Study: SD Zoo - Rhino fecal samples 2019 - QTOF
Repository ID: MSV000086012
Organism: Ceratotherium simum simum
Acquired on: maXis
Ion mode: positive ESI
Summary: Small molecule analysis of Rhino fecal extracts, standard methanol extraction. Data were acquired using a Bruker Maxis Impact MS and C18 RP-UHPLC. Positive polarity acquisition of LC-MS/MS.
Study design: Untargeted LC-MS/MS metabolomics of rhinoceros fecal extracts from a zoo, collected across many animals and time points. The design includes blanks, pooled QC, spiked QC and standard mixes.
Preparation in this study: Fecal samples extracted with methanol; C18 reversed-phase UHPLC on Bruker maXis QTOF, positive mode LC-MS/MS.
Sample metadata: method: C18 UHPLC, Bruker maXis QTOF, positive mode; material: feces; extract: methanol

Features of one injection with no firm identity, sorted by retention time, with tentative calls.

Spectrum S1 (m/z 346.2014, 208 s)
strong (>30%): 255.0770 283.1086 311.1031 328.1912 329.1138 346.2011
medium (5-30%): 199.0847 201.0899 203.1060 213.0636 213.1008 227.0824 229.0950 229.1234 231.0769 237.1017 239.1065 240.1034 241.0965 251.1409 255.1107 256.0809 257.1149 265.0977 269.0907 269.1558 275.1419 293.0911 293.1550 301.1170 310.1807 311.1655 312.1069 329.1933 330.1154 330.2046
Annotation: Ion formula C20H28NO4+; adduct and structure open. This scan alone may not settle the call. Much of the strong signal is not assigned to this ion.

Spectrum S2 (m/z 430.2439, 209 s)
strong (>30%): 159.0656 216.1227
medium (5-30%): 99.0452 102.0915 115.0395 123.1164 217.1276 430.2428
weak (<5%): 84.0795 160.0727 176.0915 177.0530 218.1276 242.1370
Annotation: [M+H]+ of C21H35NO8, probably COC(=O)CCC(=O)OCCN1C(C)(C)CC(OC(=O)CCC(=O)OC)CC1(C)C. Likely class: Carboxylic acids and derivatives. Estimated probability 0.78.
Annotated peaks: m/z 430.2428 C21H36NO8+ precursor; m/z 216.1227 C10H18NO4+; m/z 159.0656 C7H11O4+; m/z 123.1164 C9H15+; m/z 115.0395 C5H7O3+; m/z 102.0915 C5H12NO+
Possible structures for C21H35NO8 [M+H]+ (probability): COC(=O)CCC(=O)OCCN1C(C)(C)CC(OC(=O)CCC(=O)OC)CC1(C)C: 78%; not listed: 22%

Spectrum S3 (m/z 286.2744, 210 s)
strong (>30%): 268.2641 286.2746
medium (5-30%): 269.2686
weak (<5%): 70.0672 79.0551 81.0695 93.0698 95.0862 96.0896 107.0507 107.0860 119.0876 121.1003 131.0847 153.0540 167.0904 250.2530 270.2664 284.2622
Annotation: Tentatively 1-aminoheptadec-3-ene-1,2-diol, CCCCCCCCCCCCCC=CC(O)C(N)O or a related isomer (C17H35NO2, [M+H]+). Estimated probability 0.51.
Annotated peaks: m/z 286.2746 C17H36NO2+ precursor; m/z 268.2641 C17H34NO+; m/z 250.2530 C17H32N+; m/z 121.1003 C9H13+; m/z 95.0862 C7H11+; m/z 81.0695 C6H9+

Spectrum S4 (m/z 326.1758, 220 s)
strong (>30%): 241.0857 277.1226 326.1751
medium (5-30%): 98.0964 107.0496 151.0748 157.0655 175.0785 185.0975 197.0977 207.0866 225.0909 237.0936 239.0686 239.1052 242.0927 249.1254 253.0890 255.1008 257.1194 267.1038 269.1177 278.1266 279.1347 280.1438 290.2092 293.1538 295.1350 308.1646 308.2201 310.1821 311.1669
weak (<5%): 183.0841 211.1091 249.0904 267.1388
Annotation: Ion C20H24NO3+, likely [M+H]+ of C20H23NO3; structure open. This scan alone may not settle the call. Estimated probability 0.91.
Annotated peaks: m/z 326.1751 C20H24NO3+ precursor; m/z 308.1646 C20H22NO2+; m/z 277.1226 C19H17O2+; m/z 269.1177 C17H17O3+; m/z 267.1388 C18H19O2+; m/z 257.1194 C19H15N+•; m/z 255.1008 C16H15O3+; m/z 249.0904 C17H13O2+; m/z 242.0927 C15H14O3+•; m/z 241.0857 C15H13O3+; m/z 225.0909 C15H13O2+; m/z 157.0655 C11H9O+; m/z 151.0748 C9H11O2+; m/z 107.0496 C7H7O+; m/z 98.0964 C6H12N+

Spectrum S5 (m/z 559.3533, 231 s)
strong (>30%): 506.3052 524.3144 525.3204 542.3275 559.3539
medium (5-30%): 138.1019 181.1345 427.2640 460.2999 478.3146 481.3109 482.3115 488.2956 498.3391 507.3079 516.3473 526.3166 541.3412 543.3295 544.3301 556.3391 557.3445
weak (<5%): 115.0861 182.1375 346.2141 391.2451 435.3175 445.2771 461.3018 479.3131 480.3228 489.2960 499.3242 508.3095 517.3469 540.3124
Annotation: Neutral losses: NH3 to 542.3275, H2O to 541.3412, H2O + NH3 to 524.3144, HNCO to 516.3473. Low-mass fragments fit 138.1019 C7H12N3+. Formula: undetermined. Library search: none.

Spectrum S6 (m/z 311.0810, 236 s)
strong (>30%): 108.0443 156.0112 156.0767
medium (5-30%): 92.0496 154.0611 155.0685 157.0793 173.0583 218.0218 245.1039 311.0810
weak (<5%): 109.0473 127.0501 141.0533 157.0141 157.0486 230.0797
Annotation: [M+H]+ of C12H14N4O4S, probably Sulfadimethoxine, COc1cc(NS(=O)(=O)c2ccc(N)cc2)nc(OC)n1. Likely class: Benzene and substituted derivatives. Estimated probability 0.79.
Annotated peaks: m/z 311.0810 C12H15N4O4S+ precursor; m/z 245.1039 C12H13N4O2+; m/z 156.0767 C6H10N3O2+; m/z 156.0112 C6H6NO2S+; m/z 154.0611 C6H8N3O2+; m/z 108.0443 C6H6NO+; m/z 92.0496 C6H6N+
Possible structures for C12H14N4O4S [M+H]+ (probability): Sulfadimethoxine, COc1cc(NS(=O)(=O)c2ccc(N)cc2)nc(OC)n1: 79%; sulphamoprine, COc1cc(OC)nc(NS(=O)(=O)c2ccc(N)cc2)n1: 9%; Sulfadoxine, COc1ncnc(NS(=O)(=O)c2ccc(N)cc2)c1OC: 5%; not listed: 7%

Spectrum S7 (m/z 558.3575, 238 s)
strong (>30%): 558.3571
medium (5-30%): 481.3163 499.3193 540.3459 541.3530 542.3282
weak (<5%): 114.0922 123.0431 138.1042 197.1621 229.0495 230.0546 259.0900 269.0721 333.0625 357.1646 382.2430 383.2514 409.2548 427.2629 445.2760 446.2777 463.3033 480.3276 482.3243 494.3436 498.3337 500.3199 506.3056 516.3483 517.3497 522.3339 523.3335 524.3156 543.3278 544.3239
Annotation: Neutral losses: H2O to 540.3459. Low-mass fragments fit 114.0922 C6H12NO+. Formula: undetermined. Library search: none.

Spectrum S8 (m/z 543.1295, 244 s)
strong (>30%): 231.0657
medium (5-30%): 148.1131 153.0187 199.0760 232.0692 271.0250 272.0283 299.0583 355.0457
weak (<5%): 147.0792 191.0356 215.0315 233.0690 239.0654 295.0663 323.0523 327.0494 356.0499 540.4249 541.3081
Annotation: Tentatively O=C1Oc2cc(O)cc(O)c2C(c2ccc(O)cc2)C1C1C(=O)Oc2cc(O)cc(O)c2C1c1ccc(O)cc1 or a related isomer (C30H22O10, [M+H]+). Estimated probability 0.68.
Annotated peaks: m/z 355.0457 C18H11O8+; m/z 327.0494 C17H11O7+; m/z 231.0657 C13H11O4+; m/z 199.0760 C13H11O2+; m/z 153.0187 C7H5O4+
Possible structures for C30H22O10 [M+H]+ (probability): O=C1Oc2cc(O)cc(O)c2C(c2ccc(O)cc2)C1C1C(=O)Oc2cc(O)cc(O)c2C1c1ccc(O)cc1: 50%; Chamaejasmin, O=C1c2c(O)cc(O)cc2OC(c2ccc(O)cc2)C1C1C(=O)c2c(O)cc(O)cc2OC1c1ccc(O)cc1: 4%; not listed: 46%

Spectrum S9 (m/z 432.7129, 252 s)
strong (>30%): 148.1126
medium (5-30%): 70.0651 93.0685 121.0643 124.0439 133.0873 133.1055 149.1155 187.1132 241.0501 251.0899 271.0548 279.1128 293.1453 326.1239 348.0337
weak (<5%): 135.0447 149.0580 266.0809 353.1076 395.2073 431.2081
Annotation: Low-mass fragments fit 148.1126 C10H14N+, 70.0651 C4H8N+. Formula: undetermined. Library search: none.

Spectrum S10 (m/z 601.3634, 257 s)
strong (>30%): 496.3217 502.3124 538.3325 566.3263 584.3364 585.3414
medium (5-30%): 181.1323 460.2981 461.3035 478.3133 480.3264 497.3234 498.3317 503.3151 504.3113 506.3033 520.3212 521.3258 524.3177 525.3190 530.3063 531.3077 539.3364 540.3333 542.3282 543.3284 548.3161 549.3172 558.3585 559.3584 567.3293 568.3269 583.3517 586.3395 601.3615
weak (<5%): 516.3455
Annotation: Ion formula probably C37H49N2O5+. Estimated probability 0.53.
Annotated peaks: m/z 601.3615 C37H49N2O5+ precursor; m/z 584.3364 C37H46NO5+; m/z 583.3517 C37H47N2O4+; m/z 566.3263 C37H44NO4+; m/z 558.3585 C36H48NO4+; m/z 548.3161 C37H42NO3+; m/z 542.3282 C35H44NO4+; m/z 540.3333 C35H44N2O3+•; m/z 538.3325 C36H44NO3+; m/z 530.3063 C37H40NO2+; m/z 524.3177 C35H42NO3+; m/z 520.3212 C36H42NO2+; m/z 516.3455 C34H46NO3+; m/z 504.3113 C32H42NO4+; m/z 502.3124 C36H40NO+; m/z 496.3217 C34H42NO2+; m/z 480.3264 C34H42NO+; m/z 460.2981 C34H38N+

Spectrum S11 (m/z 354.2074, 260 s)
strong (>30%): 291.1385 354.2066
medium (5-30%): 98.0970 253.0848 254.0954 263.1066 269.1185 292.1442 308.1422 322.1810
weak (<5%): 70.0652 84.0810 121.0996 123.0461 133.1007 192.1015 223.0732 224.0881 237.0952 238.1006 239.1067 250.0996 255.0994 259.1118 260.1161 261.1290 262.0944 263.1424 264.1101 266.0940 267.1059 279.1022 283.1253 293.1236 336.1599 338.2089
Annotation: Ion formula probably C22H28NO3+. Estimated probability 0.55.
Annotated peaks: m/z 354.2066 C22H28NO3+ precursor; m/z 322.1810 C21H24NO2+; m/z 308.1422 C20H20O3+•; m/z 291.1385 C20H19O2+; m/z 269.1185 C17H17O3+; m/z 266.0940 C17H14O3+•; m/z 263.1424 C19H19O+; m/z 259.1118 C19H15O+; m/z 253.0848 C16H13O3+; m/z 250.0996 C17H14O2+•; m/z 239.1067 C16H15O2+; m/z 192.1015 C11H14NO2+; m/z 133.1007 C10H13+; m/z 98.0970 C6H12N+; m/z 84.0810 C5H10N+; m/z 70.0652 C4H8N+

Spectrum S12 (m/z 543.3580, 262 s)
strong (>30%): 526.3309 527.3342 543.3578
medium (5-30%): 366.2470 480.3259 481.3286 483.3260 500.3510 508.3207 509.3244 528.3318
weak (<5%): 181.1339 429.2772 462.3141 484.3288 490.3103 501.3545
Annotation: Neutral losses: NH3 to 526.3309, H2O + NH3 to 508.3207. Formula: undetermined. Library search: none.

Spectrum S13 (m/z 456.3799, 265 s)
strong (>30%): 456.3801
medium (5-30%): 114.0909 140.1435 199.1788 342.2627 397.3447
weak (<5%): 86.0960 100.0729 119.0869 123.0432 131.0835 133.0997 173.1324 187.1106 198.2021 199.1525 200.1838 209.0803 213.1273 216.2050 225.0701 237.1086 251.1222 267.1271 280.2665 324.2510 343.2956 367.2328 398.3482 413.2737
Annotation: Low-mass fragments fit 173.1324 C13H17+, 140.1435 C9H18N+, 86.0960 C5H12N+. Commonly read as 86.0960 (leucine or isoleucine immonium), though other structures fit. Formula: undetermined. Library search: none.

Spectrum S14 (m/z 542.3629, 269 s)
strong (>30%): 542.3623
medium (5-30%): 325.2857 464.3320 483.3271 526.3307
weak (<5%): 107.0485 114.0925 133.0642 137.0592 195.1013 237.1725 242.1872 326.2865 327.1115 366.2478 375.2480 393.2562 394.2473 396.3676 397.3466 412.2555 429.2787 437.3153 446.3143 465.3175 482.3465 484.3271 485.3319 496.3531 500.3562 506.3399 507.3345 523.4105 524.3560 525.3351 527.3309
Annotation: Neutral losses: NH3 to 525.3351, 2 H2O to 506.3399. Formula: undetermined. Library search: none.

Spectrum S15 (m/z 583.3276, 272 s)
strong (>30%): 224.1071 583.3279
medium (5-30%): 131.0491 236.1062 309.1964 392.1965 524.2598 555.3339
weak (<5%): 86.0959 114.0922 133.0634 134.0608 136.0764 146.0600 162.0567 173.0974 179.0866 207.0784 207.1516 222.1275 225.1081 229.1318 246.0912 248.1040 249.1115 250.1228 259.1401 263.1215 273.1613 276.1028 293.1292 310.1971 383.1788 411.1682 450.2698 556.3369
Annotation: Ion C35H43N4O4+, likely [M+H]+ of C35H42N4O4; structure open. Estimated probability 0.83.
Annotated peaks: m/z 583.3279 C35H43N4O4+ precursor; m/z 555.3339 C34H43N4O3+; m/z 411.1682 C26H23N2O3+; m/z 392.1965 C23H26N3O3+; m/z 309.1964 C20H25N2O+; m/z 276.1028 C18H14NO2+; m/z 273.1613 C16H21N2O2+; m/z 250.1228 C17H16NO+; m/z 246.0912 C17H12NO+; m/z 236.1062 C16H14NO+; m/z 224.1071 C15H14NO+; m/z 146.0600 C9H8NO+; m/z 136.0764 C8H10NO+; m/z 134.0608 C8H8NO+; m/z 131.0491 C9H7O+; m/z 86.0959 C5H12N+

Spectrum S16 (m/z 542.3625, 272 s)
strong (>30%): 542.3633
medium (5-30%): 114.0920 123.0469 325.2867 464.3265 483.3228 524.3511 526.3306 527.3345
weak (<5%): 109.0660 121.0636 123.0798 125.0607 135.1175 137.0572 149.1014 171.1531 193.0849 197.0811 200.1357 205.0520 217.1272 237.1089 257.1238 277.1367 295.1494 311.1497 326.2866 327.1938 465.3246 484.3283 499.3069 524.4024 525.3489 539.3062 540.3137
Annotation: Neutral losses: H2O to 524.3511. Low-mass fragments fit 135.1175 C10H15+, 114.0920 C6H12NO+. Formula: undetermined. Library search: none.
